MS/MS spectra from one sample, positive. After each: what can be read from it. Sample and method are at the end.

{"spectrum": 1, "charge": "1+", "precursor_mz": 544.3412, "Mz": [86.0971, 184.0737, 355.2844], "h": [6, 100, 4], "ann": ["C5H12N+", "C5H15NO4P+", "C21H39O4+"]}
Interpretation: Probably LPC 20:4, C28H50NO7P, as [M+H]+. It comes off at 132 s. CE 27.5.

{"spectrum": 2, "precursor_mz": 640.4646, "Mz": [83.0862, 89.0603, 93.0706, 95.0861, 96.9651, 107.0859, 109.1017, 121.1016, 133.0862, 135.1171, 149.1174, 149.1328, 177.1124, 191.1797, 195.1232, 216.1235, 239.1491, 283.1759], "h": [14, 60, 6, 9, 8, 16, 8, 21, 61, 100, 13, 13, 15, 25, 9, 8, 12, 7], "ann": ["C6H11+", "C4H9O2+", "C7H9+", "C7H11+", "", "C8H11+", "C8H13+", "C9H13+", "C6H13O3+", "C10H15+", "C7H17O3+", "C11H17+", "C8H17O4+", "C14H23+", "C8H19O5+", "C10H18NO4+", "C10H23O6+", "C12H27O7+"]}
Interpretation: Tentative composition C32H66NO11+. The call may need more than this one scan. It comes off at 135 s. CE 27.5.

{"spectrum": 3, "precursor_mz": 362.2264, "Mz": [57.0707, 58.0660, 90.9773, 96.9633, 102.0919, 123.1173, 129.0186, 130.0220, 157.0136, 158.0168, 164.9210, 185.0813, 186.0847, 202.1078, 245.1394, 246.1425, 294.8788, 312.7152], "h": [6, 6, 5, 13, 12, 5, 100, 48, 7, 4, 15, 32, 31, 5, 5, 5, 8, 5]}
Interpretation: [M+H]+ of C18H32O7, probably Tributyl citrate, CCCCOC(=O)CC(O)(CC(=O)OCCCC)C(=O)OCCCC. What was isolated is the M+1 isotope of that ion. It comes off at 129 s. CE 27.5.

{"spectrum": 4, "charge": "1+", "precursor_mz": 772.5433, "Mz": [57.0708, 83.0862, 87.0446, 89.0603, 93.0705, 96.9623, 96.9653, 107.0711, 107.0860, 121.1017, 133.0862, 135.1172, 149.1176, 149.1329, 177.1124, 184.0738, 191.1800, 239.1498], "h": [4, 11, 7, 56, 10, 5, 8, 8, 18, 19, 54, 100, 10, 8, 16, 4, 14, 7], "ann": ["C4H9+", "C6H11+", "C4H7O2+", "C4H9O2+", "C7H9+", "", "", "C4H11O3+", "C8H11+", "C9H13+", "C6H13O3+", "C10H15+", "C7H17O3+", "C11H17+", "C8H17O4+", "", "C14H23+", "C10H23O6+"]}
Interpretation: Tentative composition C38H78NO14+. The call may need more than this one scan. It comes off at 134 s. CE 27.5.

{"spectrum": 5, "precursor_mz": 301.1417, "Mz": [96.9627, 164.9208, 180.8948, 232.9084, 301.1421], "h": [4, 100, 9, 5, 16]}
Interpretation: Composition C16H22NaO4+; not identified further. This ion alone may not settle the call. Much of the strong signal is not assigned to this ion. It comes off at 130 s. CE 27.5.

{"spectrum": 6, "precursor_mz": 508.3857, "Mz": [83.0862, 89.0603, 95.0861, 96.9625, 107.0861, 109.1017, 121.1016, 133.0862, 135.1171, 149.1175, 149.1326, 151.0967, 153.1277, 177.1123, 191.1797, 195.1230, 239.1494, 283.1759], "h": [19, 58, 16, 10, 22, 17, 27, 63, 100, 9, 11, 9, 9, 12, 29, 23, 18, 18], "ann": ["C6H11+", "C4H9O2+", "C7H11+", "", "C8H11+", "C8H13+", "C9H13+", "C6H13O3+", "C10H15+", "C7H17O3+", "C11H17+", "C6H15O4+", "C10H17O+", "C8H17O4+", "C14H23+", "C8H19O5+", "C10H23O6+", "C12H27O7+"]}
Interpretation: Likely formula C26H50O8 ([M+NH4]+, ion C26H54NO8+). It comes off at 135 s. CE 27.5.

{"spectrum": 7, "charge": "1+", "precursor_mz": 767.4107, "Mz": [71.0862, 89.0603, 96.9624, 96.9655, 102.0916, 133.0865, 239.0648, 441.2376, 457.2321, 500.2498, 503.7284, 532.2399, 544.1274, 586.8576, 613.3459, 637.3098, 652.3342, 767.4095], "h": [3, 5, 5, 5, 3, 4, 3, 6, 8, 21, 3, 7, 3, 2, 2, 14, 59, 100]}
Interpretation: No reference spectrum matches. Formula: undetermined. Small ions: 133.0865 C6H13O3+, 89.0603 C4H9O2+. It comes off at 131 s. CE 27.5.

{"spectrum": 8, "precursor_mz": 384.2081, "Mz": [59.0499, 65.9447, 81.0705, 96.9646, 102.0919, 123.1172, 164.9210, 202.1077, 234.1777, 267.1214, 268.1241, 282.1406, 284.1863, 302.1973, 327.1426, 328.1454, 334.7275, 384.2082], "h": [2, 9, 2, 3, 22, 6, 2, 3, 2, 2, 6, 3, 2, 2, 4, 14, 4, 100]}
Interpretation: Composition C18H32NaO7+; not identified further. What was isolated is the M+1 isotope of that ion. It comes off at 137 s. CE 27.5.

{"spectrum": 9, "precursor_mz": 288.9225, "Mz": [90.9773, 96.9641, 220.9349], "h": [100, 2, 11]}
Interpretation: Reads as inorganic or metal-containing ion. This scan alone may not settle the call. It comes off at 132 s. CE 27.5.

{"spectrum": 10, "charge": "1+", "precursor_mz": 272.2590, "Mz": [57.0708, 58.0660, 65.8834, 71.0863, 83.0862, 85.1018, 90.9772, 96.9653, 104.0712, 123.1172, 134.9433, 164.9207, 179.7864, 195.1387, 195.8188, 212.1648, 254.2485, 272.2589], "h": [3, 9, 1, 3, 1, 1, 1, 2, 19, 2, 1, 1, 1, 1, 1, 1, 5, 100], "ann": ["C4H9+", "C3H8N+", "", "C5H11+", "C6H11+", "C6H13+", "", "", "C4H10NO2+", "C9H15+", "", "", "", "", "", "", "C16H32NO+", "C16H34NO2+ precursor"]}
Interpretation: Likely 2-(Dodecyldimethylammonio)acetate, CCCCCCCCCCCC[N+](C)(C)CC(=O)[O-] or a close isomer (C16H33NO2, [M+H]+). It comes off at 135 s. CE 27.5.
Chance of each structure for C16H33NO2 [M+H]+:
- 2-(Dodecyldimethylammonio)acetate, CCCCCCCCCCCC[N+](C)(C)CC(=O)[O-] (0.71)
- something else (0.29)

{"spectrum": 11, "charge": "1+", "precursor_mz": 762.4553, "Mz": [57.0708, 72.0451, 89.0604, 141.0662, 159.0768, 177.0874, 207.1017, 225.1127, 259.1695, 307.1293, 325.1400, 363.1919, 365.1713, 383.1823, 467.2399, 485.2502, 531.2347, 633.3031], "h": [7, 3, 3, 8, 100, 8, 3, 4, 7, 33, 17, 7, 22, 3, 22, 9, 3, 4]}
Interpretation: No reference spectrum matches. Formula: undetermined. Small ions: 159.0768 C6H11N2O3+, 141.0662 C6H9N2O2+. It comes off at 129 s. CE 27.5.

{"spectrum": 12, "precursor_mz": 383.2049, "Mz": [164.9208, 181.0841, 207.0627, 225.0740, 253.0687, 267.1207, 271.0791, 281.1365, 327.1417, 383.2047], "h": [2, 1, 1, 1, 1, 8, 1, 5, 17, 100], "ann": ["", "", "C9H12NaO4+", "C9H14NaO5+", "C10H14NaO6+", "C12H20NaO5+", "C10H16NaO7+", "C13H22NaO5+", "C14H24NaO7+", "C18H32NaO7+ precursor"]}
Interpretation: [M+Na]+ of C18H32O7, probably Tributyl citrate, CCCCOC(=O)CC(O)(CC(=O)OCCCC)C(=O)OCCCC. Class: Carboxylic acids and derivatives. It comes off at 132 s. CE 27.5.
Chance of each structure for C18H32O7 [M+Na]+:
- Tributyl citrate, CCCCOC(=O)CC(O)(CC(=O)OCCCC)C(=O)OCCCC (0.88)
- tris(2-methylpropyl) 2-hydroxypropane-1,2,3-tricarboxylate, CC(C)COC(=O)CC(O)(CC(=O)OCC(C)C)C(=O)OCC(C)C (0.06)
- something else (0.06)

{"spectrum": 13, "charge": "1+", "precursor_mz": 279.1598, "Mz": [57.0708, 67.0551, 71.0863, 80.9486, 81.0706, 87.0447, 90.9773, 95.0497, 95.0861, 96.9640, 101.0602, 109.1018, 121.1016, 123.1172, 149.0237, 164.9208, 191.0705, 209.0812], "h": [19, 5, 5, 100, 9, 10, 13, 4, 11, 11, 13, 8, 6, 4, 92, 13, 16, 26], "ann": ["C4H9+", "C5H7+", "C5H11+", "", "C6H9+", "C4H7O2+", "", "C6H7O+", "C7H11+", "", "C5H9O2+", "C8H13+", "C9H13+", "C9H15+", "C8H5O3+", "", "C11H11O3+", "C11H13O4+"]}
Interpretation: Likely formula C16H22O4 ([M+H]+, ion C16H23O4+). The spectrum may be mixed. It comes off at 130 s. CE 27.5.
Chance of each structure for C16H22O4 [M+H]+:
- 2-O-pentan-2-yl 1-O-propyl benzene-1,2-dicarboxylate, CCCOC(=O)c1ccccc1C(=O)OC(C)CCC (0.05)
- Dibutyl phthalate, CCCCOC(=O)c1ccccc1C(=O)OCCCC (0.04)
- Diisobutyl phthalate, CC(C)COC(=O)c1ccccc1C(=O)OCC(C)C (0.03)
- something else (0.88)

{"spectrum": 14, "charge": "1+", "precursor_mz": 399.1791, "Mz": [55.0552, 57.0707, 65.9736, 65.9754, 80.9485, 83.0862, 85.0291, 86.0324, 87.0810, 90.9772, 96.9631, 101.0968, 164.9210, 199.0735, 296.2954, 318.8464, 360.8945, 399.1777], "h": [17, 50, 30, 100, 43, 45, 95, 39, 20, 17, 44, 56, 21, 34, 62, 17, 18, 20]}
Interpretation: Composition C18H32KO7+; not identified further. This ion alone may not settle the call. Much of the strong signal is not assigned to this ion. It comes off at 127 s. CE 27.5.

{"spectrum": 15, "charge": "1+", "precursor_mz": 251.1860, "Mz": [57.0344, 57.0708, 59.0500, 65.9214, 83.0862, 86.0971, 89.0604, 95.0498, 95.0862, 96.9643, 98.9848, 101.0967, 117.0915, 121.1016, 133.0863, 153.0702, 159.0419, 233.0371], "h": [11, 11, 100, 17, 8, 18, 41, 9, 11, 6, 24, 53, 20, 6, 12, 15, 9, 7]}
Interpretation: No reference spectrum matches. Formula: undetermined. Small ions: 133.0863 C6H13O3+, 117.0915 C6H13O2+, 101.0967 C6H13O+, 89.0604 C4H9O2+, 86.0971 C5H12N+. It comes off at 130 s. CE 27.5.

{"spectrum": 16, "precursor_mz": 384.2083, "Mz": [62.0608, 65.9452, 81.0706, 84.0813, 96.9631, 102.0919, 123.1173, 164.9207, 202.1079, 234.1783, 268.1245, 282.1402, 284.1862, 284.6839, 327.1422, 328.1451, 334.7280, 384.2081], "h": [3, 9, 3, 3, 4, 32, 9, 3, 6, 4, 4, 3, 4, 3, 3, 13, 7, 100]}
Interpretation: Composition C18H32NaO7+; not identified further. What was isolated is the M+1 isotope of that ion. It comes off at 126 s. CE 27.5.

{"spectrum": 17, "charge": "1+", "precursor_mz": 590.4276, "Mz": [57.0708, 69.0707, 71.0864, 85.1019, 87.0447, 87.0811, 89.0604, 96.9637, 107.0707, 121.0651, 133.0863, 147.0806, 149.1176, 165.0913, 177.1126, 209.1175, 247.2062, 291.2324], "h": [22, 10, 58, 32, 22, 6, 100, 18, 9, 32, 92, 14, 18, 22, 18, 9, 37, 51], "ann": ["C4H9+", "C5H9+", "C5H11+", "C6H13+", "C4H7O2+", "C5H11O+", "", "", "C4H11O3+", "C8H9O+", "", "C10H11O+", "C7H17O3+", "C10H13O2+", "", "C12H17O3+", "C17H27O+", "C19H31O2+"]}
Interpretation: [M+NH4]+ of C31H56O9; a weak lead is CCCCCCCCCc1ccc(OCCOCCOCCOCCOCCOCCOCCOCCO)cc1 or something close to it. Class: Phenol ethers. It comes off at 136 s. CE 27.5.
Chance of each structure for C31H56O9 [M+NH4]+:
- CCCCCCCCCc1ccc(OCCOCCOCCOCCOCCOCCOCCOCCO)cc1 (0.42)
- CCCCCCC(C)(C)c1ccc(OCCOCCOCCOCCOCCOCCOCCOCCO)cc1 (0.07)
- CCC(C)CCC(CC)c1ccc(OCCOCCOCCOCCOCCOCCOCCOCCO)cc1 (0.03)
- something else (0.48)

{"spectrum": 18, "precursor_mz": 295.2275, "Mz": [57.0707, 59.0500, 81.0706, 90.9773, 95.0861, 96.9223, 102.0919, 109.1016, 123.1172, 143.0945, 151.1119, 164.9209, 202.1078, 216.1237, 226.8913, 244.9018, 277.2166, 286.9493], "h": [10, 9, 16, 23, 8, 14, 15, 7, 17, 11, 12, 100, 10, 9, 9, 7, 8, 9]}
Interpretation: Tentative composition C18H31O3+. Much of the strong signal is not assigned to this ion. The spectrum may be mixed. It comes off at 128 s. CE 27.5.

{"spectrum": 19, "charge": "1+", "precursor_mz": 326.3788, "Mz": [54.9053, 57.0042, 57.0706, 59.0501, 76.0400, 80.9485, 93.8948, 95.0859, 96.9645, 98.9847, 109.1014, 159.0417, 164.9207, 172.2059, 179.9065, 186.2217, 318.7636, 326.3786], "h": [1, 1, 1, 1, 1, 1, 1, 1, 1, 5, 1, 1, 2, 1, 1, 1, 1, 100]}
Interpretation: Tentative composition C22H48N+. It comes off at 129 s. CE 27.5.

{"spectrum": 20, "precursor_mz": 378.2497, "Mz": [57.0707, 89.0604, 90.9772, 96.9620, 96.9654, 104.1407, 129.0186, 133.0862, 147.0290, 151.0969, 157.0136, 164.9209, 180.0791, 185.0813, 189.0766, 238.1204, 245.1390, 259.1548], "h": [6, 5, 3, 3, 7, 2, 95, 2, 2, 3, 10, 7, 5, 100, 3, 3, 18, 5], "ann": ["C4H9+ (piece *CCCC)", "C4H9O2+", "", "", "", "", "C5H5O4+", "", "", "", "C6H5O5+", "", "", "C9H13O4+", "", "", "C12H21O5+ (piece *C(O)(CC(=O)OCCCC)C(=O)OCCCC)", "C13H23O5+"]}
Interpretation: [M+NH4]+ of C18H32O7, probably Tributyl citrate, CCCCOC(=O)CC(O)(CC(=O)OCCCC)C(=O)OCCCC. Class: Carboxylic acids and derivatives. It comes off at 127 s. CE 27.5.
Chance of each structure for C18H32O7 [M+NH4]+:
- Tributyl citrate, CCCCOC(=O)CC(O)(CC(=O)OCCCC)C(=O)OCCCC (0.72)
- tris(2-methylpropyl) 2-hydroxypropane-1,2,3-tricarboxylate, CC(C)COC(=O)CC(O)(CC(=O)OCC(C)C)C(=O)OCC(C)C (0.05)
- dibutyl 2-(1-butylperoxyethenyl)-2-hydroxybutanedioate, C=C(OOCCCC)C(O)(CC(=O)OCCCC)C(=O)OCCCC (0.03)
- something else (0.20)

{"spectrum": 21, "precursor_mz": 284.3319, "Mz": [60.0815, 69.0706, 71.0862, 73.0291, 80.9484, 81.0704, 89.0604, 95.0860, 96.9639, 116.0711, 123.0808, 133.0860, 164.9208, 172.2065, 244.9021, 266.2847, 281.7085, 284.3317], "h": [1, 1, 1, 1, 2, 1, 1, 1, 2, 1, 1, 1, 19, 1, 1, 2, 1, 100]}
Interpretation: Tentative composition C19H42N+. The call may need more than this one scan. It comes off at 130 s. CE 27.5.

{"spectrum": 22, "precursor_mz": 300.2903, "Mz": [57.0707, 58.0660, 62.0608, 71.0862, 81.0705, 85.1018, 89.0604, 96.9625, 102.0919, 104.0712, 109.1017, 123.1172, 133.0863, 164.9207, 180.8947, 282.2793, 283.2633, 300.2902], "h": [5, 9, 2, 5, 3, 3, 10, 2, 2, 16, 2, 4, 8, 32, 6, 3, 2, 100], "ann": ["C4H9+", "C3H8N+", "C2H8NO+", "C5H11+", "C6H9+", "C6H13+", "", "", "C5H12NO+", "C4H10NO2+", "C8H13+", "C9H15+", "", "", "", "C18H36NO+", "C18H35O2+", "C18H38NO2+ precursor"]}
Interpretation: Composition C18H38NO2+; not identified further. It comes off at 136 s. CE 27.5.

{"spectrum": 23, "charge": "1+", "precursor_mz": 684.4907, "Mz": [57.0707, 69.0706, 83.0862, 89.0604, 93.0704, 95.0861, 96.9632, 107.0707, 107.0861, 121.1017, 133.0863, 135.1172, 149.1178, 149.1327, 177.1127, 191.1797, 195.1230, 239.1494], "h": [5, 6, 12, 51, 8, 9, 6, 5, 19, 18, 54, 100, 10, 11, 15, 18, 8, 8], "ann": ["C4H9+", "C5H9+", "C6H11+", "C4H9O2+", "C7H9+", "C7H11+", "", "C4H11O3+", "C8H11+", "C9H13+", "C6H13O3+", "C10H15+", "C7H17O3+", "C11H17+", "C8H17O4+", "C14H23+", "C8H19O5+", "C10H23O6+"]}
Interpretation: Likely formula C34H66O12 ([M+NH4]+, ion C34H70NO12+). It comes off at 135 s. CE 27.5.
Chance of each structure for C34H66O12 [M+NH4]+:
- CC(C)CC(C)(C#CC(C)(CC(C)C)OCCOCCOCCOCCOCCO)OCCOCCOCCOCCOCCO (0.35)
- something else (0.65)

{"spectrum": 24, "charge": "1+", "precursor_mz": 728.5173, "Mz": [69.0707, 83.0862, 89.0603, 93.0705, 95.0862, 96.9629, 107.0860, 109.1016, 121.1016, 133.0862, 135.1172, 149.1177, 149.1329, 177.1123, 191.1798, 239.1493, 283.1757, 327.2013], "h": [8, 14, 67, 7, 8, 12, 22, 7, 22, 68, 100, 10, 10, 18, 19, 8, 6, 5], "ann": ["C5H9+", "C6H11+", "C4H9O2+", "C7H9+", "C7H11+", "", "C8H11+", "C8H13+", "C9H13+", "C6H13O3+", "C10H15+", "C7H17O3+", "C11H17+", "C8H17O4+", "C14H23+", "C10H23O6+", "C12H27O7+", ""]}
Interpretation: Tentative composition C36H74NO13+. The call may need more than this one scan. It comes off at 135 s. CE 27.5.
Chance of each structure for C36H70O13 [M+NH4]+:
- CCCCCCCCCC(=O)OCCOCCOCCOCCOCCOCCOCCOCCOCCOCCOC(=O)CCCCC (0.12)
- CCCCC(CC)C(=O)OCCOCCOCCOCCOCCOCCOCCOCCOCCOCCOC(=O)C(CC)CCCC (0.08)
- CCCCCCCC(=O)OCCOCCOCCOCCOCCOCCOCCOCCOCCOCCOC(=O)C(CC)CCCC (0.04)
- something else (0.76)

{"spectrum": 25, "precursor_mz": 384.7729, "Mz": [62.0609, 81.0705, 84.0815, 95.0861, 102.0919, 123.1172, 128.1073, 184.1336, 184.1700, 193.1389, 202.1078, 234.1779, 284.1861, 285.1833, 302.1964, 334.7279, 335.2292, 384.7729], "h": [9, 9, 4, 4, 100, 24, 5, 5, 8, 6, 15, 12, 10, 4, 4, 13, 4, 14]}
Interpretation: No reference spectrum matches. Formula: undetermined. Small ions: 123.1172 C9H15+, 102.0919 C5H12NO+, 81.0705 C6H9+. It comes off at 129 s. CE 27.5.

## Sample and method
Sample origin: Homo sapiens
MS platform: Thermo Q Exactive Orbitrap
Clinical group: healthy
Extract: acetonitrile phase (polar lipids)
Material: adipose tissue
This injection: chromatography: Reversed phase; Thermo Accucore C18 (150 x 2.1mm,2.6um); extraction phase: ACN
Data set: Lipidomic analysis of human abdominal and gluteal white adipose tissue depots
